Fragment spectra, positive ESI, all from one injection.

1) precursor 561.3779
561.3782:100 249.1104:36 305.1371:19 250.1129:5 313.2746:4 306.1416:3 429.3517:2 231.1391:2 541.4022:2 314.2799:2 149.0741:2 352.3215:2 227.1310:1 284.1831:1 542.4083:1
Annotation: Ion formula probably C31H54NaO7+. Confidence 0.74. RT 9.5 min.
Peaks: 231.1391 C15H19O2+ | 313.2746 C19H37O3+ | 561.3782 precursor

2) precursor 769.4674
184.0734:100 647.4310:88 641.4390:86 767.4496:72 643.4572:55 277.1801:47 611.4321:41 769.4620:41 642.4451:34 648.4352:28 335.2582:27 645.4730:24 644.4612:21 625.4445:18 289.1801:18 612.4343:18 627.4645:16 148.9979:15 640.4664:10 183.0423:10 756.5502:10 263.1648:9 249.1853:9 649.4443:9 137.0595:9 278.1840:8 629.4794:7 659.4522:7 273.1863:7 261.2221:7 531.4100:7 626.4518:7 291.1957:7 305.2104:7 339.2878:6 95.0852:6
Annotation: Low-mass fragments fit 95.0852 C7H11+. Formula: undetermined. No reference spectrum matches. RT 9.7 min.

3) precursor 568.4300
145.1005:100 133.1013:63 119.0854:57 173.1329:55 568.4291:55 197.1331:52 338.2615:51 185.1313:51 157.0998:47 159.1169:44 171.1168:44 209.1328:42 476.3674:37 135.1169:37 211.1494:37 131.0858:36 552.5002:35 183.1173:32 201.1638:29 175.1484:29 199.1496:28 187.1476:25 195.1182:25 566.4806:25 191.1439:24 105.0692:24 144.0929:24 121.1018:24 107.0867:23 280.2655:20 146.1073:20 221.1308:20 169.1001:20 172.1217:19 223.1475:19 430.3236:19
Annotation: Low-mass fragments fit 173.1329 C13H17+, 171.1168 C13H15+, 159.1169 C12H15+, 135.1169 C10H15+, 133.1013 C10H13+, 131.0858 C10H11+, 121.1018 C9H13+, 119.0854 C9H11+, 107.0867 C8H11+. Formula: undetermined. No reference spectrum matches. RT 9.7 min.

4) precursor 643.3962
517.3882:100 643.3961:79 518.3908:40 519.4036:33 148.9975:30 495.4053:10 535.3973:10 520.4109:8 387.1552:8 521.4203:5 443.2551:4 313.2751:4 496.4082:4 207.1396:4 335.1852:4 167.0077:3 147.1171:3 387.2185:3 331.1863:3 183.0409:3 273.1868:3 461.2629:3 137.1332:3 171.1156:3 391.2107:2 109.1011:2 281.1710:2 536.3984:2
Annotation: Ion formula probably C32H61NaO9P+. Confidence 0.62. RT 9.9 min.
Peaks: 148.9975 C2H7NaO4P+ | 313.2751 C19H37O3+ | 387.1552 C16H29NaO7P+ | 517.3882 C30H54NaO5+ | 519.4036 C30H56NaO5+ | 521.4203 C30H58NaO5+ | 643.3961 precursor

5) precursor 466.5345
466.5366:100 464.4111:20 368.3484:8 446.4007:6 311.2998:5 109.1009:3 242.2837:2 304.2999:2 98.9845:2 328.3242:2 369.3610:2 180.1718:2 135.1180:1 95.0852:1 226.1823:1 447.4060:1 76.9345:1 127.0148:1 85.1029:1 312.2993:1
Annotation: Low-mass fragments fit 109.1009 C8H13+, 95.0852 C7H11+. Formula: undetermined. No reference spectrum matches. RT 9.4 min.

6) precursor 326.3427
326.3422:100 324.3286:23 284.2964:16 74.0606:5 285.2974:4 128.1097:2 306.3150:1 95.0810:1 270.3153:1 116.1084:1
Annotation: C21H44NO+; most likely C21H43NO as [M+H]+. No structure assigned. RT 9.9 min.

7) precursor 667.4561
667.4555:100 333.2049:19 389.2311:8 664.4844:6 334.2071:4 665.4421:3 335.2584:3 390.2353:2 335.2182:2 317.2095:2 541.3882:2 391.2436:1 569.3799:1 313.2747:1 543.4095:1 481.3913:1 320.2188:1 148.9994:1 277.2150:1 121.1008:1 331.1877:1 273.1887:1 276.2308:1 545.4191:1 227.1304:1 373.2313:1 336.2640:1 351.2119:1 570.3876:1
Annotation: Ion formula probably C39H64NaO7+. Confidence 0.59. RT 9.6 min.
Structure candidates for C39H64O7 [M+Na]+, most likely first: DG(9D3/9D3/0:0), CCCc1oc(CCCCCCCCC(=O)OCC(CO)OC(=O)CCCCCCCCc2oc(CCC)c(C)c2C)c(C)c1C (9%) | other (91%)
Peaks: 121.1008 C9H13+ | 313.2747 C19H37O3+ | 335.2182 C18H32NaO4+ | 335.2584 C21H35O3+ | 391.2436 C21H36NaO5+ | 481.3913 C29H53O5+ | 667.4555 precursor

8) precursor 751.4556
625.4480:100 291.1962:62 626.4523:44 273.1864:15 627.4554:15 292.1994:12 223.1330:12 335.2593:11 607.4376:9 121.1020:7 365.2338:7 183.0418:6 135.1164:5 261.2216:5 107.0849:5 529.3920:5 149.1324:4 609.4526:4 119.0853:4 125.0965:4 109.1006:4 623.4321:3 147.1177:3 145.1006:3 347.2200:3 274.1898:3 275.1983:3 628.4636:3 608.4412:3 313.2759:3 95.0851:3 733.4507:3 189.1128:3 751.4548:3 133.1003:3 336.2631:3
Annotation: Low-mass fragments fit 135.1164 C10H15+, 121.1020 C9H13+. Formula: undetermined. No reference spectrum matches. RT 9.5 min.

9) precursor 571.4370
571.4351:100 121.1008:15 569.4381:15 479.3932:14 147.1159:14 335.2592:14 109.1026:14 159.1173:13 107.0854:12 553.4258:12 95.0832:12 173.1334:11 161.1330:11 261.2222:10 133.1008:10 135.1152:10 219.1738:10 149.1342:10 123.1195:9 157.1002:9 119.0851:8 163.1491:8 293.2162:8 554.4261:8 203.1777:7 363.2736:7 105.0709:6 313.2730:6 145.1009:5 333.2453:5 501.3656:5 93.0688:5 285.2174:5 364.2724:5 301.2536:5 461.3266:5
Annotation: Ion formula probably C36H59O5+. Confidence 0.77. RT 9.6 min.
Peaks: 93.0688 C7H9+ | 105.0709 C8H9+ | 107.0854 C8H11+ | 119.0851 C9H11+ | 121.1008 C9H13+ | 133.1008 C10H13+ | 145.1009 C11H13+ | 147.1159 C11H15+ | 157.1002 C12H13+ | 159.1173 C12H15+ | 161.1330 C12H17+ | 163.1491 C12H19+ | 173.1334 C13H17+ | 203.1777 C15H23+ | 219.1738 C15H23O+ | 261.2222 C18H29O+ | 301.2536 C21H33O+ | 313.2730 C19H37O3+ | 335.2592 C21H35O3+ | 461.3266 C28H45O5+ | 553.4258 C36H57O4+ loss of H2O | 571.4351 precursor

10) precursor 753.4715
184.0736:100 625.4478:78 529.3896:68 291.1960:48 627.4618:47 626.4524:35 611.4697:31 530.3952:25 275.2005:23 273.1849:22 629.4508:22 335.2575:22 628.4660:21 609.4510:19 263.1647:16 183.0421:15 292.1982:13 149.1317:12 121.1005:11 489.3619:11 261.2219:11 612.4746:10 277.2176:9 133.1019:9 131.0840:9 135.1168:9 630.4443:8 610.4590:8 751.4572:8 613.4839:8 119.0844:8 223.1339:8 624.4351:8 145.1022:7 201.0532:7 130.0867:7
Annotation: Low-mass fragments fit 145.1022 C11H13+, 135.1168 C10H15+, 133.1019 C10H13+. Formula: undetermined. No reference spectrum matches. RT 9.4 min.

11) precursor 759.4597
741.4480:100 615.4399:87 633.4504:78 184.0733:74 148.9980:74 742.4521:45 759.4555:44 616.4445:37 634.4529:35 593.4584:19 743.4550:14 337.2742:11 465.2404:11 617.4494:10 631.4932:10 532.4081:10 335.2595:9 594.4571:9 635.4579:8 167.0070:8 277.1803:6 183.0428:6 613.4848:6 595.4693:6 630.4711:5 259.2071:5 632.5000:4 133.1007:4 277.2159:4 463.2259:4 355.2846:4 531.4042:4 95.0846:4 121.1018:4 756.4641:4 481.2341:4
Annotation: Losses from the precursor: H2O to 741.4480. Tentative formulas, best first: C45H63N2O8+ 0.60. If right, neutral C45H62N2O8, [M+H]+. Under C45H63N2O8+: peaks explained: 741.4480 C45H61N2O7+, 463.2259 C27H31N2O5+, 355.2846 C21H39O4+, 337.2742 C21H37O3+, 335.2595 C21H35O3+, 277.2159 C18H29O2+, 277.1803 C17H25O3+, 259.2071 C18H27O+, 183.0428 C12H7O2+, 133.1007 C10H13+, 95.0846 C7H11+. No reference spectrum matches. RT 9.8 min.

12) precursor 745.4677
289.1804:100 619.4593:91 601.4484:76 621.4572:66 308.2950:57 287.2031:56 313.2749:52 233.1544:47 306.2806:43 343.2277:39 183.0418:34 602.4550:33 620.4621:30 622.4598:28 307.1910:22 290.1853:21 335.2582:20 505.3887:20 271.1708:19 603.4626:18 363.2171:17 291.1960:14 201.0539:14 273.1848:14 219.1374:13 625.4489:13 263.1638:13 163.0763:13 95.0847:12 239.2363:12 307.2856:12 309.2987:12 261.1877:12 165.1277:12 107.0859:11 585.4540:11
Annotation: Low-mass fragments fit 107.0859 C8H11+. Formula: undetermined. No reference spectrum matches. RT 9.7 min.

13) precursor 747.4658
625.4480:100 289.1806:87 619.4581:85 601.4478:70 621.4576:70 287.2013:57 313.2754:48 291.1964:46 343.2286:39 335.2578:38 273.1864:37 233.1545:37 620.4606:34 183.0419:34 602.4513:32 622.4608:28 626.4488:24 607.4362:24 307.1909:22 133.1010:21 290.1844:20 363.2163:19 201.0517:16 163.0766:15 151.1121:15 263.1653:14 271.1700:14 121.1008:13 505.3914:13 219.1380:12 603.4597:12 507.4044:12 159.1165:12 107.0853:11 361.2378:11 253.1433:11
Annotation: Low-mass fragments fit 159.1165 C12H15+, 133.1010 C10H13+, 121.1008 C9H13+, 107.0853 C8H11+. Tentative formulas, best first: C40H68NaO11+ 0.13. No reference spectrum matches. RT 9.6 min.

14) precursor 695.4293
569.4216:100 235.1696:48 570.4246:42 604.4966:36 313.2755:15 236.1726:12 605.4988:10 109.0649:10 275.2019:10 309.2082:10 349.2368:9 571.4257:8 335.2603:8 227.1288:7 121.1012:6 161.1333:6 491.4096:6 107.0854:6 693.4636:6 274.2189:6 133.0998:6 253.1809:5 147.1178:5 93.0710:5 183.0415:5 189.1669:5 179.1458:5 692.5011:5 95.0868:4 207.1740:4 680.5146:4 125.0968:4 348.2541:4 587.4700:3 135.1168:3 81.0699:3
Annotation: Low-mass fragments fit 161.1333 C12H17+, 147.1178 C11H15+, 121.1012 C9H13+, 107.0854 C8H11+. Formula: undetermined. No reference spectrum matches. RT 9.5 min.

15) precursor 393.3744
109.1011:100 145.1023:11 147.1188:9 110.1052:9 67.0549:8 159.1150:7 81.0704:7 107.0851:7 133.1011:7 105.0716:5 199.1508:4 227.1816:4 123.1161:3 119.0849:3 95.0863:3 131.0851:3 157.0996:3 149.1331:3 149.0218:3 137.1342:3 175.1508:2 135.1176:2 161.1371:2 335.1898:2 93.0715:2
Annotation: Tentative formulas, best first: C26H49O2+ 0.68. Under C26H49O2+: peaks explained: 145.1023 C11H13+, 133.1011 C10H13+, 109.1011 C8H13+, 107.0851 C8H11+, 81.0704 C6H9+, 67.0549 C5H7+. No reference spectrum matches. RT 9.8 min.

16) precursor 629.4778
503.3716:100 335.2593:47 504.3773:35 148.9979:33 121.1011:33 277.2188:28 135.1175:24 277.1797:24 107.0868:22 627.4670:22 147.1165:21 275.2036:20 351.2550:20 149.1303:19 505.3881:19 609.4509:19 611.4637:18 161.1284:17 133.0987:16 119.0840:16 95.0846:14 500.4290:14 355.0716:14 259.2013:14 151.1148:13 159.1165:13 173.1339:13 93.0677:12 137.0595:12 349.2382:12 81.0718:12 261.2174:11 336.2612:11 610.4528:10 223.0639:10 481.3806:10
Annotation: Ion formula probably C39H65O6+. Confidence 0.83. RT 9.6 min.
Peaks: 95.0846 C7H11+ | 121.1011 C9H13+ | 135.1175 C10H15+ | 137.0595 C8H9O2+ | 147.1165 C11H15+ | 159.1165 C12H15+ | 277.1797 C17H25O3+ | 335.2593 C21H35O3+ | 349.2382 C21H33O4+ | 351.2550 C21H35O4+ | 481.3806 C36H49+ | 503.3716 C31H51O5+ | 505.3881 C31H53O5+ | 611.4637 C39H63O5+ loss of H2O

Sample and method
Source given for the study: food metagenome
Acquired on: maXis
Material: brussel sprout
Method: C18 RP-UHPLC, maXis Impact QTOF, positive mode
Treatment: raw
Extract: ethanol
Title: Qiime2 Metabolomics Plugin - Tutorial - Categorical Data
